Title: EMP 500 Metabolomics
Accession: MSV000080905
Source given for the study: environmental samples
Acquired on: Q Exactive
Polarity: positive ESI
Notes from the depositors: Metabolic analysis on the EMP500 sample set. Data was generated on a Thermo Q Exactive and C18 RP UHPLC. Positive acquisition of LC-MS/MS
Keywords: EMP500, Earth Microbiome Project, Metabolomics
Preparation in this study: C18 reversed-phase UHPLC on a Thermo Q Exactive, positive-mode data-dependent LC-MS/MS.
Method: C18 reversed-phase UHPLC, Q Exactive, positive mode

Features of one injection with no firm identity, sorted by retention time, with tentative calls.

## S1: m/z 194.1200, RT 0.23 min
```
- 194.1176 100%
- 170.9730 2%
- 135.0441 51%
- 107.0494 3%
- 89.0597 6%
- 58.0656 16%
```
C11H16NO2+; most likely C11H15NO2 as [M+H]+. No structure assigned.
Structure candidates for C11H15NO2 [M+H]+, most likely first: Butyl 4-aminobenzoate, CCCCOC(=O)c1ccc(N)cc1, p=20% | pentyl pyridine-4-carboxylate, CCCCCOC(=O)c1ccncc1, p=4% | other, p=76%
Fragment ions: 194.1176 precursor | 135.0441 C8H7O2+ | 107.0494 C7H7O+ | 58.0656 C3H8N+

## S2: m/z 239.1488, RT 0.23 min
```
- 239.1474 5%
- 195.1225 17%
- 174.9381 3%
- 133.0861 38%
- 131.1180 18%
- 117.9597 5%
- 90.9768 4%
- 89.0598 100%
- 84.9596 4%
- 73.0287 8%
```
Likely pentaethylene glycol, OCCOCCOCCOCCOCCO (C10H22O6, [M+H]+). Class: Organooxygen compounds.
Structure candidates for C10H22O6 [M+H]+, most likely first: pentaethylene glycol, OCCOCCOCCOCCOCCO, p=85% | other, p=15%
Fragment ions: 239.1474 precursor | 195.1225 C8H19O5+ | 133.0861 C6H13O3+ | 89.0598 C4H9O2+ | 73.0287 C3H5O2+

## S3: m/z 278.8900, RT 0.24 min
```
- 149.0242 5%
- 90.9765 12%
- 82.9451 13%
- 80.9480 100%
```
Likely inorganic or metal-containing ion.

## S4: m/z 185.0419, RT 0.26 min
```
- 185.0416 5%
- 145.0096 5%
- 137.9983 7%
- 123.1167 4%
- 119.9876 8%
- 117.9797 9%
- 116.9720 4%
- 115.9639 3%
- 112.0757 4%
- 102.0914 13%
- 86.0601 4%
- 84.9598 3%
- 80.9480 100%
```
Best ion formula, uncertain: C6H10NaO5+. This scan alone may not settle the call. Some main peaks are unassigned, so the spectrum may be mixed.

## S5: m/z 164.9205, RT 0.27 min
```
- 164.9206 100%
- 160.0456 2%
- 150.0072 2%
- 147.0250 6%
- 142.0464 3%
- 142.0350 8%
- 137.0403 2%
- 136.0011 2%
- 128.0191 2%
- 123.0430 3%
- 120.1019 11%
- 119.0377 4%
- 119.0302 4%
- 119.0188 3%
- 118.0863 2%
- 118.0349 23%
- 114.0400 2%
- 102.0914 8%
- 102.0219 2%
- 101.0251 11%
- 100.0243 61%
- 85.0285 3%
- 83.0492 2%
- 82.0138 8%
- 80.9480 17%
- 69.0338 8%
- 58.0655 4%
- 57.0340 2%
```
No confident match or formula.

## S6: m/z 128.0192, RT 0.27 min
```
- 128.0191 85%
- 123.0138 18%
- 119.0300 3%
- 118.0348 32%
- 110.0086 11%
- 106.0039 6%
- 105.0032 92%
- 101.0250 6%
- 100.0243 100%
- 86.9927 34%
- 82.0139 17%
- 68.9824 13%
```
Likely magnesium adduct ion: MgC3H6NO3+.

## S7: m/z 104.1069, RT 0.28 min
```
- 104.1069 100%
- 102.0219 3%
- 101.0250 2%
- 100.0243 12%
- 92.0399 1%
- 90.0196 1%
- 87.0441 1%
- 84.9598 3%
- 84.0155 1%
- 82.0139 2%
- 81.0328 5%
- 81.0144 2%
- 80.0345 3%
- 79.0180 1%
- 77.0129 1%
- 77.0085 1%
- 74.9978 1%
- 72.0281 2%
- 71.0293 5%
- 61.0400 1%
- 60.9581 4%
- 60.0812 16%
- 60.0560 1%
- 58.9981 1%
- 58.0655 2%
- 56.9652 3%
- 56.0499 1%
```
Likely Choline, C[N+](C)(C)CCO (C5H14NO, [M]+).

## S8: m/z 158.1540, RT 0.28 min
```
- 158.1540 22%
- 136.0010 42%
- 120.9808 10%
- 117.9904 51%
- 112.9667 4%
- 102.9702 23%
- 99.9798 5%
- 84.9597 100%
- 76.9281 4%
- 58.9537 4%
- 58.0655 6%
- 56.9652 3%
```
Best ion formula, uncertain: C9H20NO+. Some main peaks are unassigned, so the spectrum may be mixed.
